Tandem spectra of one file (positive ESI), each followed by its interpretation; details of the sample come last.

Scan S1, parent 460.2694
85.0571;4 88.1120;8(C5H14N+) 97.0658;4 119.0854;100(C9H11+) 135.0801;29(C9H11O+) 147.0655;5(C6H11O4+)
291.2558;4
What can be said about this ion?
Ion formula probably C26H38NO6+. A better scan would help confirm this. RT 1.6 min. Energy setting: 30.

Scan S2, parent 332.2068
99.0436;53(C5H7O2+) 113.0599;59(C6H9O2+) 167.1039;55 169.0860;100(C9H13O3+ (loss of C7H17NO3))
What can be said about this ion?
Ion formula probably C16H30NO6+. A better scan would help confirm this. RT 1.6 min. Energy setting: 30.

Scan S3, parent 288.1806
82.9338;18 88.0759;54(C4H10NO+) 106.0863;100(C4H12NO2+ (loss of C10H14O3)) 227.2018;37 261.3076;17
Identity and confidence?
Composition C14H26NO5+; not identified further. A better scan would help confirm this. The spectrum may be mixed. RT 1.6 min. Energy setting: 30.

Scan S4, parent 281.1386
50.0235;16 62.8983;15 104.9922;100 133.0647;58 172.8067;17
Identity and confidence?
Ion formula probably C15H21O5+. A better scan would help confirm this. Some main peaks are unassigned, so the spectrum may be mixed. The spectrum may be mixed. RT 1.6 min. Energy setting: 30.

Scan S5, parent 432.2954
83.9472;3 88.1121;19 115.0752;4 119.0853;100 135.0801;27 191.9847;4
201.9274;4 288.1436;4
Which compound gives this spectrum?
Tentative formulas, best first: C22H42NO7+ (80% of fragment height). Assuming C22H42NO7+: peaks explained: 135.0801 C9H11O+, 119.0853 C9H11+, 88.1121 C5H14N+. The spectrum may be mixed. RT 1.6 min. Energy setting: 30.

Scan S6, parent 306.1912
58.9609;58 97.0645;68(C6H9O+) 113.0597;100(C6H9O2+ (loss of C8H19NO4)) 120.0896;56
Which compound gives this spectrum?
Ion formula probably C14H28NO6+. A better scan would help confirm this. RT 1.6 min. Energy setting: 30.

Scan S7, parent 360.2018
81.0088;56 88.1121;100(C5H14N+) 99.0438;66(C5H7O2+) 101.0593;62(C5H9O2+) 109.1008;64(C8H13+) 237.7355;52
What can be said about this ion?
Ion formula probably C17H30NO7+. A better scan would help confirm this. The spectrum may be mixed. RT 1.6 min. Energy setting: 30.

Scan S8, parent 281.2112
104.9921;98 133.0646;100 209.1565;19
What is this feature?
Composition C17H29O3+; not identified further. A better scan would help confirm this. The spectrum may be mixed. RT 1.7 min. Energy setting: 30.

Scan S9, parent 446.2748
60.0808;42(C3H10N+) 67.0544;21(C5H7+) 81.0703;16(C6H9+) 85.0282;100(C4H5O2+) 88.1121;40(C5H14N+) 93.0695;16(C7H9+)
95.0855;15(C7H11+) 119.0854;21(C9H11+) 121.1007;16(C9H13+) 123.1180;11 147.1165;15(C11H15+) 372.1818;12
Annotation?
Likely formula C22H39NO8 ([M+H]+, ion C22H40NO8+). Class: Fatty Acyls. The spectrum may be mixed. RT 1.7 min. Energy setting: 30.

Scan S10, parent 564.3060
86.0964;30(C5H12N+) 88.1121;10(C5H14N+) 97.0646;8(C6H9O+) 131.1169;5 146.9817;100(C2H5NaO4P+) 359.2587;16
381.2406;31(C25H33O3+ (loss of C3H15NNaO4P)) 425.8183;5 437.1912;10 505.2318;75(C25H39NaO7P+ (loss of C3H9N))
Best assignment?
Tentatively the lipid LPC 20:5 (C28H48NO7P, [M+Na]+). RT 1.6 min. Energy setting: 30.

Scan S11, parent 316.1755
102.0915;100(C5H12NO+) 111.0440;87(C6H7O2+) 111.0801;46(C7H11O+) 123.1169;61(C9H15+ (loss of C6H11NO6)) 216.1238;46
Best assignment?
Composition C15H26NO6+; not identified further. A better scan would help confirm this. The spectrum may be mixed. RT 1.6 min. Energy setting: 30.

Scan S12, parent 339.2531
81.9971;76 109.1012;100(C8H13+) 111.0801;83(C7H11O+) 198.2262;86
What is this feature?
Ion formula probably C20H35O4+. The spectrum may be mixed. RT 1.7 min. Energy setting: 30.

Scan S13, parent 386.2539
57.9284;32 85.0285;44(C4H5O2+) 88.1122;100(C5H14N+) 102.1279;31(C6H16N+)
What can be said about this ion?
Ion formula probably C20H36NO6+. A better scan would help confirm this. The spectrum may be mixed. RT 1.7 min. Energy setting: 30.

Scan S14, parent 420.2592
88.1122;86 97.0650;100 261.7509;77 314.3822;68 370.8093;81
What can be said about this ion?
Ion formula probably C20H38NO8+. A better scan would help confirm this. Some main peaks are unassigned, so the spectrum may be mixed. RT 1.6 min. Energy setting: 30.

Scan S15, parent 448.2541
64.9885;22 88.1121;100(C5H14N+) 91.9074;23 97.0648;39(C6H9O+) 102.1277;27(C6H16N+) 113.0597;38(C6H9O2+)
What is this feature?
Ion formula probably C21H38NO9+. This ion alone may not settle the call. The spectrum may be mixed. RT 1.7 min. Energy setting: 30.

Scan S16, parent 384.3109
85.0283;74(C4H5O2+) 88.1119;32(C5H14N+) 102.1280;14(C6H16N+) 123.1167;18(C9H15+) 126.8283;10 297.6853;11
384.3105;100(C22H42NO4+ precursor)
Annotation?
Tentatively the lipid CAR 15:1 (C22H42NO4, [M]+). The spectrum may be mixed. RT 1.6 min. Energy setting: 30.

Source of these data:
Source: Caenorhabditis elegans
MS platform: Thermo Orbitrap ID-X Tribrid
This injection: material: whole worms (day 1 adults); time: day 1 adult; method: positive mode lipidomics, C18; genotype: wild type; medium: NGM plates with OP50, 51 mM NaCl; sample source: C.Elegans tissue
Study: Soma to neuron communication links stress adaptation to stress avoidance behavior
